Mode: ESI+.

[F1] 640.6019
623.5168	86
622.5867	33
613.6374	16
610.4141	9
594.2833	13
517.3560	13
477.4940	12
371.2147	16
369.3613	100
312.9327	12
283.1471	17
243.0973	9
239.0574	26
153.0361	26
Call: Ion formula probably C43H78NO2+. Retention time: 1698 s.

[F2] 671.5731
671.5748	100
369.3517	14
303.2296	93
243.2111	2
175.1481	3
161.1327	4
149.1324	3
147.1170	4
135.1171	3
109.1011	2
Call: Tentatively the lipid CE 18:2 (C45H76O2, [M+Na]+). Estimated probability 0.58. Retention time: 1730 s.
Fragment ions: 671.5748 = precursor | 369.3517 = C27H45+ | 303.2296 = C18H32NaO2+ | 161.1327 = C12H17+ | 147.1170 = C11H15+

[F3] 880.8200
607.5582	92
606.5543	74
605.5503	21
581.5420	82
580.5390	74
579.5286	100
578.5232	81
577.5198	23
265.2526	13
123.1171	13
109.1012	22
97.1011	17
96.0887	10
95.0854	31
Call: Ion formula probably C55H108NO6+. The selected precursor is its M+2 isotope peak. Retention time: 1714 s.

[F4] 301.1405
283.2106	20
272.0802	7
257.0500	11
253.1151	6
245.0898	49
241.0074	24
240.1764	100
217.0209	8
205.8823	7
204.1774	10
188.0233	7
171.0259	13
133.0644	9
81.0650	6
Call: Ion formula probably C16H22NaO4+. This scan alone may not settle the call. Much of the strong signal is not assigned to this ion. Retention time: 1727 s.

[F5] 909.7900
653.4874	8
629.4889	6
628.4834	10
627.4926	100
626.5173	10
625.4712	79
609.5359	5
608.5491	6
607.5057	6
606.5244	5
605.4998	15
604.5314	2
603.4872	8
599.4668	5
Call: The ion is C57H106NaO6+. This scan alone may not settle the call. Retention time: 1719 s.

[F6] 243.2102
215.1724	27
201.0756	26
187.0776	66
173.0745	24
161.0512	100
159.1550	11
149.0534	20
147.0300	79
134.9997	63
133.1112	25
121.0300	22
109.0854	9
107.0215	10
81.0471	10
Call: The ion is C18H27+. This scan alone may not settle the call. Much of the strong signal is not assigned to this ion. Retention time: 1704 s.

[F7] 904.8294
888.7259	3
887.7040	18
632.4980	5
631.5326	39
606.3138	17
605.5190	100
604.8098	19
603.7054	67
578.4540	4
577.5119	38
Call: Ion formula probably C57H110NO6+. Retention time: 1710 s.

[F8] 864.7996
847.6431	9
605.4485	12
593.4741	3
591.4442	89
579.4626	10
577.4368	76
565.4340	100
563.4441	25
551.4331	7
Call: Ion formula probably C54H106NO6+. This scan alone may not settle the call. Much of the strong signal is not assigned to this ion. Retention time: 1704 s.

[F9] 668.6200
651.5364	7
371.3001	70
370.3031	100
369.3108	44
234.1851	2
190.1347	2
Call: Ion formula probably C41H82NO5+. This scan alone may not settle the call. Much of the strong signal is not assigned to this ion. Retention time: 1699 s.

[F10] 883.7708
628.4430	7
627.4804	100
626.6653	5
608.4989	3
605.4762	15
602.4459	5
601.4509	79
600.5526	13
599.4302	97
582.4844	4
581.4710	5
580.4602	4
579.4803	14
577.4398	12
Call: Ion formula probably C55H104NaO6+. This scan alone may not settle the call. Much of the strong signal is not assigned to this ion. Retention time: 1720 s.

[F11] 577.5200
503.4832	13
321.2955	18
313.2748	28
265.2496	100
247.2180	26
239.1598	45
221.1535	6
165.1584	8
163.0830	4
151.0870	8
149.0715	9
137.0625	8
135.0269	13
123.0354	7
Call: The ion is C37H69O4+. This scan alone may not settle the call. Much of the strong signal is not assigned to this ion. Retention time: 1721 s.

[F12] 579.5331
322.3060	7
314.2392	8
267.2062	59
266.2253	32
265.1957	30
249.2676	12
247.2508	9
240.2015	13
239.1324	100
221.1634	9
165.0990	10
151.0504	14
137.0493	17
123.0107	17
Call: The ion is C37H71O4+. This scan alone may not settle the call. Much of the strong signal is not assigned to this ion. Retention time: 1717 s.

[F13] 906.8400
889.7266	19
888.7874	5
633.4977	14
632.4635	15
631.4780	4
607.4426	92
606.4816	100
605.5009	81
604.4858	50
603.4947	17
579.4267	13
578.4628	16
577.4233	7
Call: The ion is C57H110NO6+. The selected precursor is its M+2 isotope peak. Retention time: 1712 s.

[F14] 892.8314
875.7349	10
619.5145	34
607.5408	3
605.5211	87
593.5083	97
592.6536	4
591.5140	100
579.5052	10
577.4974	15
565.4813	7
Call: Ion formula probably C56H110NO6+. This scan alone may not settle the call. Much of the strong signal is not assigned to this ion. Retention time: 1729 s.

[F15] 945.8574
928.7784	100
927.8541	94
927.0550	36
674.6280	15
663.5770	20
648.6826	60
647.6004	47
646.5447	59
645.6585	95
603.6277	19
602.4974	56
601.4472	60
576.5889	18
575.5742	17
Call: Ion formula probably C59H113N2O6+. Another ion of the same compound would help confirm this. Retention time: 1713 s.

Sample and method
Instrument: LTQ Velos ETD
Study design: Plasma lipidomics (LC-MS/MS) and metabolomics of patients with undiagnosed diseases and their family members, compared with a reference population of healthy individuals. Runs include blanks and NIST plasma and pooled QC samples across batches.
Run type: pooled QC
Method: LC-MS/MS lipidomics, positive mode
Data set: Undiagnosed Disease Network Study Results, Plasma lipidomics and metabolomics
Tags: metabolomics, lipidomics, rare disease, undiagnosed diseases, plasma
